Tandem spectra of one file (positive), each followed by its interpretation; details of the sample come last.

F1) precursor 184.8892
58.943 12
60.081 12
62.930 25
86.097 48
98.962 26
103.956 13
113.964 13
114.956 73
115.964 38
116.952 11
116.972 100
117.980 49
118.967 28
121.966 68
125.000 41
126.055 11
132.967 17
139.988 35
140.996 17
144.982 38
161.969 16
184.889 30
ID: Likely inorganic or metal-containing ion. (p = 0.65). Retention 337 s.

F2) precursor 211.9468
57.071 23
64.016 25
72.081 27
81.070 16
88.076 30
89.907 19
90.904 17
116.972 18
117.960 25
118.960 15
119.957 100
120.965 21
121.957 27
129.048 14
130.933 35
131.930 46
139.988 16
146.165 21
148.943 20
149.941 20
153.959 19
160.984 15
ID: No annotation. Retention 341 s.

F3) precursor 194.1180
51.941 5
57.070 5 C4H9+
58.066 27 C3H8N+
68.943 5
79.055 5 C6H7+
81.070 4 C6H9+
83.930 5
93.070 4 C7H9+
95.049 5 C6H7O+ loss of C5H9NO
107.049 19 C7H7O+ loss of C4H9NO
125.964 8
131.951 9
135.044 97 C8H7O2+ loss of C3H9N
136.048 9
136.087 5
172.977 7
194.117 100 precursor
ID: C11H16NO2+; most likely C11H15NO2 as [M+H]+. No structure assigned. (p = 0.79). Retention 338 s.

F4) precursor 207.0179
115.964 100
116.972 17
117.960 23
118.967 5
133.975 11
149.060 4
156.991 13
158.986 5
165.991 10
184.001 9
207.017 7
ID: Likely inorganic or metal-containing ion. A better scan would help confirm this. (p = 0.78). Retention 339 s.

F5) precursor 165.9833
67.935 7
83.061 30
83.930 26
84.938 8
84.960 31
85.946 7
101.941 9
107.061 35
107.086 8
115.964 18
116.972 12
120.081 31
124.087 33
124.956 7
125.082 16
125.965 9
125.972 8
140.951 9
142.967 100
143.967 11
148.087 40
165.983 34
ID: Unassigned. Retention 339 s.

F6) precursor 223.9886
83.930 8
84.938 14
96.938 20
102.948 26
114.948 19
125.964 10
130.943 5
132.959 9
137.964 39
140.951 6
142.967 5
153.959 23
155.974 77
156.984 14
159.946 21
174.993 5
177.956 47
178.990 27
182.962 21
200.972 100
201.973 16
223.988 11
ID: Likely inorganic or metal-containing ion. (p = 0.80). Retention 336 s.

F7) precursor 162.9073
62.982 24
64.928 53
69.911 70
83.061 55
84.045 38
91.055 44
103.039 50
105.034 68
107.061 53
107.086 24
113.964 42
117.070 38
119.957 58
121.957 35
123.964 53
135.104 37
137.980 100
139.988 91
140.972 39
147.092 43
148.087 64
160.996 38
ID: No confident match or formula. Retention 339 s.

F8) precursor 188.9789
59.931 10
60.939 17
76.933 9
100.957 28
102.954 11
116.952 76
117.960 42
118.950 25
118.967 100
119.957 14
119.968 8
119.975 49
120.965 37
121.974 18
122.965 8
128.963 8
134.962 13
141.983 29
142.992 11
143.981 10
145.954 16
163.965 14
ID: Likely inorganic or metal-containing ion. (p = 0.80). Retention 341 s.

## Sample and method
Acquired on: Q Exactive Plus
Study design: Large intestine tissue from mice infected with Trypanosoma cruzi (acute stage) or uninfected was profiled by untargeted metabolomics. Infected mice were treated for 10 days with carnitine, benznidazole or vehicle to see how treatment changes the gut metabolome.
Run type: pooled QC
Method: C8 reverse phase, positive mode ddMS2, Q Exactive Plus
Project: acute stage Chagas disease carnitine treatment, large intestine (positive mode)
